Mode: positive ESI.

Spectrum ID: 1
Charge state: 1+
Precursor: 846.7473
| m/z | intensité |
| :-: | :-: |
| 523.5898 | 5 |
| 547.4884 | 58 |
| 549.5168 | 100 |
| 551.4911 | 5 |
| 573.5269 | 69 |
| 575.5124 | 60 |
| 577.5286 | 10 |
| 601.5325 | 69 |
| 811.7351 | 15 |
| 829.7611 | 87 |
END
Ion formula probably C53H100NO6+. Retention 69.4 min.

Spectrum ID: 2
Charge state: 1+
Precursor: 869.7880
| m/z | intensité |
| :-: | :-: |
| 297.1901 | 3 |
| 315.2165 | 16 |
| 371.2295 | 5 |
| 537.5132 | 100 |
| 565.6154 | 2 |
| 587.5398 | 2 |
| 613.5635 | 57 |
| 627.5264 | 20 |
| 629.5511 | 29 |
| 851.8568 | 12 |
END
Ion formula C57H105O5+; adduct and structure open. A better scan would help confirm this. Some main peaks are unassigned, so the spectrum may be mixed. Retention 71.8 min.

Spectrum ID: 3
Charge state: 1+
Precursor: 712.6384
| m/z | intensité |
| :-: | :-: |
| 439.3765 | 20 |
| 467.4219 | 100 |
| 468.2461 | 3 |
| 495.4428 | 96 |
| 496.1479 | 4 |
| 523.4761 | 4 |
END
Ion formula C43H86NO6+; adduct and structure open. A better scan would help confirm this. Retention 66.7 min.

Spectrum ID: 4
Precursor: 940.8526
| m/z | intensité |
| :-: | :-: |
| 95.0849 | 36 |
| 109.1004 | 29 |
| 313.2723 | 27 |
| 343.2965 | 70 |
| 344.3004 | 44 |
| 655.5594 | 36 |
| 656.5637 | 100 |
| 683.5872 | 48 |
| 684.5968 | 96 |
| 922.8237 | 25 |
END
By mass alone: 109.1004 C8H13+, 95.0849 C7H11+. Retention 71.8 min.

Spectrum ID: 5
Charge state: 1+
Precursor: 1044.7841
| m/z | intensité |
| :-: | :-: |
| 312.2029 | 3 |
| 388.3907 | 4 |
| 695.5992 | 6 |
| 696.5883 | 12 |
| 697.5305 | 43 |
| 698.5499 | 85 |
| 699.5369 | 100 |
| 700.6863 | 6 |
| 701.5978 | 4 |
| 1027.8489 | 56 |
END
Ion formula probably C69H104NO6+. The selected precursor is its M+2 isotope peak. Retention 67.6 min.

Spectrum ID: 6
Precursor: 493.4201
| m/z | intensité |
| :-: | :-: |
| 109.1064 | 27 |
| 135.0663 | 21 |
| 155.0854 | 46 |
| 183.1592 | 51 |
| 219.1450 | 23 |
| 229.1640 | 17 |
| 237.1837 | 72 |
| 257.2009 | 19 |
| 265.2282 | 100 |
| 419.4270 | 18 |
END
Ion formula C31H57O4+; adduct and structure open. A better scan would help confirm this. Retention 66.9 min.

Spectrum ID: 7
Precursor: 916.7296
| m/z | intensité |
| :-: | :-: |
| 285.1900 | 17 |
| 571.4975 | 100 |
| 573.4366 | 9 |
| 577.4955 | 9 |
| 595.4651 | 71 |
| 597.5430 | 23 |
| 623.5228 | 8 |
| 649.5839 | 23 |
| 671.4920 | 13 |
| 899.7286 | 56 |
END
Ion formula probably C59H98NO6+. Retention 67.9 min.

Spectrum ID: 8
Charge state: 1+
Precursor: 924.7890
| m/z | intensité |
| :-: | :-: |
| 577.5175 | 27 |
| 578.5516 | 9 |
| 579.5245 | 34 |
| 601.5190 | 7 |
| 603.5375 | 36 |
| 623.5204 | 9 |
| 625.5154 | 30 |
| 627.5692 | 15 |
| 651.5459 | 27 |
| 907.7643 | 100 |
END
Ion formula C59H106NO6+; adduct and structure open. A better scan would help confirm this. Retention 72.4 min.

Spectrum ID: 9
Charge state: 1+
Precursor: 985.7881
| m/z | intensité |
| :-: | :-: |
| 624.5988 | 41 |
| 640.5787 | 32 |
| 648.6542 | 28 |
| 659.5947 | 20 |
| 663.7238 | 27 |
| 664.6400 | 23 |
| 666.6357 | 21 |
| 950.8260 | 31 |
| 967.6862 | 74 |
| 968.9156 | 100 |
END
Ion formula probably C63H105N2O6+. This ion alone may not settle the call. Retention 68.2 min.

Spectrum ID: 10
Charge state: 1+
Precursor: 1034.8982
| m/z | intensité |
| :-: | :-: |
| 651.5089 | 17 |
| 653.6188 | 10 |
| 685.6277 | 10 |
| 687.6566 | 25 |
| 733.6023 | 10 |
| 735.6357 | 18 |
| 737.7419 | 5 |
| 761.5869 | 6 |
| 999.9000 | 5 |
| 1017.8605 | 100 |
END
Ion formula C67H120NO6+; adduct and structure open. A better scan would help confirm this. Retention 72.1 min.

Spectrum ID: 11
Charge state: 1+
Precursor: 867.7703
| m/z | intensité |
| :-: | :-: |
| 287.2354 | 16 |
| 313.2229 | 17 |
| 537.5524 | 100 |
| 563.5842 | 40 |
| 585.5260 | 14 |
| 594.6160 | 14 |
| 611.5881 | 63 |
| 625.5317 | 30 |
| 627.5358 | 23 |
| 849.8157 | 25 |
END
Ion formula probably C57H103O5+. This ion alone may not settle the call. Some main peaks are unassigned, so the spectrum may be mixed. Retention 71.3 min.

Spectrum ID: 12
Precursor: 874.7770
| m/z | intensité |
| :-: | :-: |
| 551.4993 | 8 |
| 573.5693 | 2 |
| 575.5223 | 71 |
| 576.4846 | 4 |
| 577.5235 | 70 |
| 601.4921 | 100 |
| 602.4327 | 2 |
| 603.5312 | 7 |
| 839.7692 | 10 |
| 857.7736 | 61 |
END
Ion formula probably C55H104NO6+. Some main peaks are unassigned, so the spectrum may be mixed. Retention 71.1 min.

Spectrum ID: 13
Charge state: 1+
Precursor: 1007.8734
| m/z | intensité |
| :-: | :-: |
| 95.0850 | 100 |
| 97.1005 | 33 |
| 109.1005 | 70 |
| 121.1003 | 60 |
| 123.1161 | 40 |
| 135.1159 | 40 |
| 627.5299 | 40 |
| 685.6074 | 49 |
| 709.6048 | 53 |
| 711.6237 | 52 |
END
By mass alone: 135.1159 C10H15+, 123.1161 C9H15+, 121.1003 C9H13+, 109.1005 C8H13+, 97.1005 C7H13+, 95.0850 C7H11+. Retention 71.8 min.

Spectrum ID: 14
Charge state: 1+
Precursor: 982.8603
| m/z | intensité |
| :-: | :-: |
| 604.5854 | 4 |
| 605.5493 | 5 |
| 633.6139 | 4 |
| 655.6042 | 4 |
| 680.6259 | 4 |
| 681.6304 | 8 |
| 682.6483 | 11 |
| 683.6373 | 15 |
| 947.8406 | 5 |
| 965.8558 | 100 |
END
Ion formula probably C63H114NO6+. The selected precursor is its M+2 isotope peak. Retention 71.2 min.

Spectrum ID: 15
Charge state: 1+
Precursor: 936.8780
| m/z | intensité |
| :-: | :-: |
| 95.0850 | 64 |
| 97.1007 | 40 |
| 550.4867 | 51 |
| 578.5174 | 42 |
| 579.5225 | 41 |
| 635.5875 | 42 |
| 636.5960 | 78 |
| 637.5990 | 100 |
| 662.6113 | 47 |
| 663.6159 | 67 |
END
By mass alone: 97.1007 C7H13+, 95.0850 C7H11+. Retention 72.8 min.

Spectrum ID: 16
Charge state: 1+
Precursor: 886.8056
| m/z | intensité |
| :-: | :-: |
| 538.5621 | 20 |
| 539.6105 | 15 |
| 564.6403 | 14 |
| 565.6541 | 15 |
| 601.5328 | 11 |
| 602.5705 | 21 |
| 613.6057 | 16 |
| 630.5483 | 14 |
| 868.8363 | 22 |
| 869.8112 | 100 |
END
Ion formula probably C57H106NO5+. The selected precursor is its M+2 isotope peak. Retention 71.2 min.

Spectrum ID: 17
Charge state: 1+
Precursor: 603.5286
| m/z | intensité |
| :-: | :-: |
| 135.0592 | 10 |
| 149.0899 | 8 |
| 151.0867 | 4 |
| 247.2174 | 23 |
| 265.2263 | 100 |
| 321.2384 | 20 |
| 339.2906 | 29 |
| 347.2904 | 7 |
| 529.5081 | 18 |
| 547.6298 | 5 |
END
Ion formula C39H71O4+; adduct and structure open. A better scan would help confirm this. Some main peaks are unassigned, so the spectrum may be mixed. Retention 70.8 min.

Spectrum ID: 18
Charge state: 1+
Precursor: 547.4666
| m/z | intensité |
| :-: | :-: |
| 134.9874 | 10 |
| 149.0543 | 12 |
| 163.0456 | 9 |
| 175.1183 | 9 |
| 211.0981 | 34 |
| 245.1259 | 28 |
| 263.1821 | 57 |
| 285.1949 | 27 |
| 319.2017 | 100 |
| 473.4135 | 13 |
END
Ion formula C35H63O4+; adduct and structure open. A better scan would help confirm this. Some main peaks are unassigned, so the spectrum may be mixed. Retention 68.3 min.

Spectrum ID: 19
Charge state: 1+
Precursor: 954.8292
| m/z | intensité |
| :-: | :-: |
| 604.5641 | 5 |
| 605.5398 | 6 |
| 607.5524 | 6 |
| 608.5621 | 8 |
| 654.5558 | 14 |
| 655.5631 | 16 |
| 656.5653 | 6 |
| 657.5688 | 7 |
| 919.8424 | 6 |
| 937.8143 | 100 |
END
Ion formula probably C61H110NO6+. The selected precursor is its M+2 isotope peak. Retention 70.5 min.

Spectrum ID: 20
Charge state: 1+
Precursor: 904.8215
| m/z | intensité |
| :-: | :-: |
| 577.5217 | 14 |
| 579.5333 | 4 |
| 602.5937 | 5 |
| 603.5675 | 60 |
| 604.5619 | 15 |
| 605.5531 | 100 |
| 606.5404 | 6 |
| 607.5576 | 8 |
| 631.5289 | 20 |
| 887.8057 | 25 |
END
Ion formula C57H110NO6+; adduct and structure open. A better scan would help confirm this. Retention 72.8 min.

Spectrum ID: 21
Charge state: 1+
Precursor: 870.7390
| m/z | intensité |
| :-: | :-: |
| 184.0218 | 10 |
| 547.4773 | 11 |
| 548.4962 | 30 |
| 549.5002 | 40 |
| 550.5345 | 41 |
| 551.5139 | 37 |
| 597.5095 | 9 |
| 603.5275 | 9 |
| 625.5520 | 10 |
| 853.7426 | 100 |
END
Ion formula probably C55H98NO6+. The selected precursor is its M+2 isotope peak. Retention 68.4 min.

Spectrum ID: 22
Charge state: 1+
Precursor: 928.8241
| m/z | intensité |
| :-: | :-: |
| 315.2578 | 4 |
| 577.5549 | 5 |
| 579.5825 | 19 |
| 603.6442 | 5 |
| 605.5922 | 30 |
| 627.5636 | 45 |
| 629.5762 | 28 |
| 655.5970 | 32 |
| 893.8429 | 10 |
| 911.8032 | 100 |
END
Ion formula probably C59H110NO6+. Retention 71.2 min.
Fragment ions: 579.5825: C42H75+; 655.5970: C44H79O3+; 911.8032: C59H107O6+ loss of NH3

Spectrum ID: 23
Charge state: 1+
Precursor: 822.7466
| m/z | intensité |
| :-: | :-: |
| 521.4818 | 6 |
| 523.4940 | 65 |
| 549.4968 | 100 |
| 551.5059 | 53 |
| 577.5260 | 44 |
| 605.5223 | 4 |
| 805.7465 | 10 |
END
Ion formula C51H100NO6+; adduct and structure open. Retention 70.1 min.

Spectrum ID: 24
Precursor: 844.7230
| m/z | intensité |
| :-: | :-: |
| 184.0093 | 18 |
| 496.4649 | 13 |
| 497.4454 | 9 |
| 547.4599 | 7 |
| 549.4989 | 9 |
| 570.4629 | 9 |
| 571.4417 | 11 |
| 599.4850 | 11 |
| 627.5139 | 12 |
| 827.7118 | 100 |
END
Ion formula probably C53H96NO6+. The selected precursor is its M+2 isotope peak. Retention 68.0 min.

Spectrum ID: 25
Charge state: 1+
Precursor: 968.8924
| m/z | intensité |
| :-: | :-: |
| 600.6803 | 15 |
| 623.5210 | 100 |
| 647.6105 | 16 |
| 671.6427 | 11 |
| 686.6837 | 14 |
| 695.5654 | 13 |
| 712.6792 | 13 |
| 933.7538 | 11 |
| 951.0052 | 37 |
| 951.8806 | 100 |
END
Ion formula probably C63H118NO5+. Retention 72.8 min.

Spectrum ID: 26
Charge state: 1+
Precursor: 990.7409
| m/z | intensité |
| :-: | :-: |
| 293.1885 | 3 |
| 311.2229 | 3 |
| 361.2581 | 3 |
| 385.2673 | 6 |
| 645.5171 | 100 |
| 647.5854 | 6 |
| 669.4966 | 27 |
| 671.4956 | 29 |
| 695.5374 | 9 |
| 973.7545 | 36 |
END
Ion formula C65H100NO6+; adduct and structure open. A better scan would help confirm this. Retention 67.0 min.

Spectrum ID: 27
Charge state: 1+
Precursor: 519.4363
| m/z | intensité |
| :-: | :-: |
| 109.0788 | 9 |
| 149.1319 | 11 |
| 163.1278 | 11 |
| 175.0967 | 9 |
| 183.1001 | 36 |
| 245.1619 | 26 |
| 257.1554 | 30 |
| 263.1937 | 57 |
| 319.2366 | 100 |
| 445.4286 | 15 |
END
Ion formula C33H59O4+; adduct and structure open. A better scan would help confirm this. Some main peaks are unassigned, so the spectrum may be mixed. Retention 68.3 min.

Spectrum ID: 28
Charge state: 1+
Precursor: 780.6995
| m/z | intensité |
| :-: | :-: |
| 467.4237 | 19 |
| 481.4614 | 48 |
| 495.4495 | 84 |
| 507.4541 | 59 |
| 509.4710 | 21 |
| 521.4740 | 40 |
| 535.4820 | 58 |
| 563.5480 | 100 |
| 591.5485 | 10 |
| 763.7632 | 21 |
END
Ion formula probably C48H94NO6+. Retention 68.6 min.

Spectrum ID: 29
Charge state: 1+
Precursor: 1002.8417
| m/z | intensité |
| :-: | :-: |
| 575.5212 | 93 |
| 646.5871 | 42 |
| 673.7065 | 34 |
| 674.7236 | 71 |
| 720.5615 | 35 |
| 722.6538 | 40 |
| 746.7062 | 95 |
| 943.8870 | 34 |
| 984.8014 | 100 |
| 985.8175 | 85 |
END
Ion formula probably C65H112NO6+. Class: Glycerolipids. Retention 69.0 min.
Fragment ions: 575.5212: C34H71O6+; 646.5871: C45H76NO+; 720.5615: C47H76O5+•; 722.6538: C52H84N+; 985.8175: C65H109O6+ loss of NH3

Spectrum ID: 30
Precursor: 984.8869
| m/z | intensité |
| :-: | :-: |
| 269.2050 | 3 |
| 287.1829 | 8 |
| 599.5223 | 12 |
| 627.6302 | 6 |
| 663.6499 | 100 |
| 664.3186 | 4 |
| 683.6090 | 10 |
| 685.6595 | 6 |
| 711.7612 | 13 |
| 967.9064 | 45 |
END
Ion formula probably C63H118NO6+. Retention 72.8 min.
Fragment ions: 287.1829: C15H27O5+; 599.5223: C36H71O6+

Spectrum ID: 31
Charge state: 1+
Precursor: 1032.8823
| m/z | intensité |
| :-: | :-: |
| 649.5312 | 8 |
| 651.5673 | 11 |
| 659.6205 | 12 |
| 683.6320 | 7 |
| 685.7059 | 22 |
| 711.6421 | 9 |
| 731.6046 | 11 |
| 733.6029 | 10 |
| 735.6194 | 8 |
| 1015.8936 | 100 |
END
Ion formula probably C67H118NO6+. A better scan would help confirm this. Retention 71.6 min.

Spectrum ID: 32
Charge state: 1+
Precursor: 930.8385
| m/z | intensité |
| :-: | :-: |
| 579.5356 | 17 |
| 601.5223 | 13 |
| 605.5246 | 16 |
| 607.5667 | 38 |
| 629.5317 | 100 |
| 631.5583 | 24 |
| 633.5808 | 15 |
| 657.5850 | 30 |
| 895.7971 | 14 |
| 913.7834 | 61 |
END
Ion formula C59H112NO6+; adduct and structure open. Retention 71.8 min.

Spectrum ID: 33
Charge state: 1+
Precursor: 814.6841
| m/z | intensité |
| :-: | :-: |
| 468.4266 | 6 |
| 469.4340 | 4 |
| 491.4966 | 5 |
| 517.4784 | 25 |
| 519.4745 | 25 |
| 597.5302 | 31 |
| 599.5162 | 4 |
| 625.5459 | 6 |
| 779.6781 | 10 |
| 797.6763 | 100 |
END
Ion formula C51H92NO6+; adduct and structure open. A better scan would help confirm this. Some main peaks are unassigned, so the spectrum may be mixed. Retention 66.7 min.

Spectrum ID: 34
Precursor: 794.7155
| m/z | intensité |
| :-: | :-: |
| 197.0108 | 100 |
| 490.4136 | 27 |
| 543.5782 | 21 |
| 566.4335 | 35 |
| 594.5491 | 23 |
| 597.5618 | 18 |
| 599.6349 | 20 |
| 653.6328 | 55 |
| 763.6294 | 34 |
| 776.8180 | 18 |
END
Ion formula probably C49H96NO6+. Retention 66.9 min.

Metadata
Sample origin: Mus musculus
Preparation in this study: Modified Folch chloroform-methanol-water extraction; lipid layer in methanol; nanoUPLC HSS T3 column, 90 min gradient; Velos Orbitrap, HCD and CID, positive mode.
Material: lung
Strain: C57BL/6J
Method: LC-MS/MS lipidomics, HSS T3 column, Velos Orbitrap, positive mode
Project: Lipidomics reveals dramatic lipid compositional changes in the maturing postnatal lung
